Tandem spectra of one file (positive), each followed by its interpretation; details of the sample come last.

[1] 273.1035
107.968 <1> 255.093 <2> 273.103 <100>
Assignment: C18H13N2O+; most likely C18H12N2O as [M+H]+. No structure assigned. Estimated probability 0.73. tR 8.6 min.
Annotated peaks: m/z 255.093 C18H11N2+ (H2O lost); m/z 273.103 precursor

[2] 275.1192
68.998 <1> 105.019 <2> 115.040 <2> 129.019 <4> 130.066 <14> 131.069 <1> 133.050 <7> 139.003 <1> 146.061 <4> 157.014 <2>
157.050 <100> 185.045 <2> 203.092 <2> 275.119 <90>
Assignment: Fragments with one fitting formula: 130.066 C9H8N+. tR 8.8 min.

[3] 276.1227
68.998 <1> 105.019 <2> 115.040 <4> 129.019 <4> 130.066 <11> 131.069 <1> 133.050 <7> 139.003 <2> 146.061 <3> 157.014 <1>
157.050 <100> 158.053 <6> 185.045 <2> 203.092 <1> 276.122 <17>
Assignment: Tentative composition C13H19NNaO4+. Estimated probability 0.63. tR 8.8 min.
Annotated peaks: m/z 130.066 C9H8N+; m/z 276.122 precursor

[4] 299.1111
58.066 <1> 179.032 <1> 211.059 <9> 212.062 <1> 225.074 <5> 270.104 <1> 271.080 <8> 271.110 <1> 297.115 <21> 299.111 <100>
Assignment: The ion is C12H20NaO7+. Likely class: Carboxylic acids and derivatives. Estimated probability 1.00. tR 8.9 min.
Annotated peaks: m/z 211.059 C8H12NaO5+ (C4H8O2 lost); m/z 225.074 C9H14NaO5+ (C3H6O2 lost); m/z 271.080 C10H16NaO7+ (C2H4 lost); m/z 299.111 precursor

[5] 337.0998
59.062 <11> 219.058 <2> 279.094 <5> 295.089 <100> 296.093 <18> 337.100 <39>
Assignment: Precursor loses C2H2O to 295.089. Tentative formulas, best first: C20H18O3P+, score 0.51. tR 8.9 min.

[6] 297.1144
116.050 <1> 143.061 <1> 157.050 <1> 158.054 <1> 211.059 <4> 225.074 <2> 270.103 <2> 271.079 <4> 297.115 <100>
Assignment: Precursor loses HCN to 270.103. Fragments with one fitting formula: 143.061 C9H7N2+, 116.050 C8H6N+. tR 8.9 min.

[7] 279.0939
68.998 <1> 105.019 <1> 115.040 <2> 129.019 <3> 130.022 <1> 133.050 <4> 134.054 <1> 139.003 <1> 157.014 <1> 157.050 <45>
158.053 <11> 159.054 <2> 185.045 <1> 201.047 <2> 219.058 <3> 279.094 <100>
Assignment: Tentative composition C18H16OP+. tR 8.9 min.

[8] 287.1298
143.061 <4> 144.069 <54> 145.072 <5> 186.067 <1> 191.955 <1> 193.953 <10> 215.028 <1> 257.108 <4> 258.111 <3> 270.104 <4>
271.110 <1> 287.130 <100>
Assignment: Tentative composition C18H15N4+. Estimated probability 0.64. tR 8.9 min.
Annotated peaks: m/z 143.061 C9H7N2+; m/z 144.069 C9H8N2+•; m/z 270.104 C18H12N3+ (NH3 lost); m/z 287.130 precursor

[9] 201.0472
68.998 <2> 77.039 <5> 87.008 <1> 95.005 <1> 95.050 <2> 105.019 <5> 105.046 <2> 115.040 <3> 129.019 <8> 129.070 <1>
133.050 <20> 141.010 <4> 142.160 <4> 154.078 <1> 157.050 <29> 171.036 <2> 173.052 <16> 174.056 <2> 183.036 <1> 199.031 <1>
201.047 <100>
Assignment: Tentative composition C12H10OP+. This scan alone may not settle the call. tR 9.0 min.

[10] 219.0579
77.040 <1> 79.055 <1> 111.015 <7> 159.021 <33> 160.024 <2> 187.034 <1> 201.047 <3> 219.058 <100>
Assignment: Tentative composition C12H12O2P+. tR 9.0 min.

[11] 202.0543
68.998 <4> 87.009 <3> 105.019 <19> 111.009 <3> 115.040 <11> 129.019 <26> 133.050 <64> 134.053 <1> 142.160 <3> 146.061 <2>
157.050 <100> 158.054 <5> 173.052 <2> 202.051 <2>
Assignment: Fragments with one fitting formula: 115.040 C5H7O3+. tR 9.1 min.

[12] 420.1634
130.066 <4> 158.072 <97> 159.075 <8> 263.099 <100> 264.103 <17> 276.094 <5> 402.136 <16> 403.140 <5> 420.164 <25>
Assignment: Fragments with one fitting formula: 158.072 C9H8N3+. Tentative formulas, best first: C20H27ClN5OS+, score 0.21. tR 9.2 min.

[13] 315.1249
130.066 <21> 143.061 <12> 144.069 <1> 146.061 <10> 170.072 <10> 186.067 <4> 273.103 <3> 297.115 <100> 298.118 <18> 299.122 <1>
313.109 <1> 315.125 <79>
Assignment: C19H15N4O+; most likely C19H14N4O as [M+H]+. No structure assigned. Estimated probability 0.83. tR 9.2 min.
Possible structures for C19H14N4O [M+H]+ (probability): O=C(NNc1ccc2ccccc2n1)c1ccc2ccccc2n1 (in silico), p=16%; none of these, p=84%
Annotated peaks: m/z 130.066 C9H8N+; m/z 143.061 C9H7N2+; m/z 146.061 C9H8NO+; m/z 170.072 C10H8N3+; m/z 297.115 C19H13N4+ (H2O lost); m/z 315.125 precursor

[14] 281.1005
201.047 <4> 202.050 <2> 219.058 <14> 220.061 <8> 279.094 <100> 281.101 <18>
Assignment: Tentative composition C12H18NaO6+. This ion alone may not settle the call. tR 9.2 min.

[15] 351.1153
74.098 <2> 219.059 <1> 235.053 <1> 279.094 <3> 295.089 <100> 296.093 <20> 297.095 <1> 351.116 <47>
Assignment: Tentative formulas, best first: C21H20O3P+, score 0.25; C18H20N2NaO2S+, score 0.09. tR 9.3 min.

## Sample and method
Source: Homo sapiens
Instrument: Q Exactive
Material: cultured cells
Title: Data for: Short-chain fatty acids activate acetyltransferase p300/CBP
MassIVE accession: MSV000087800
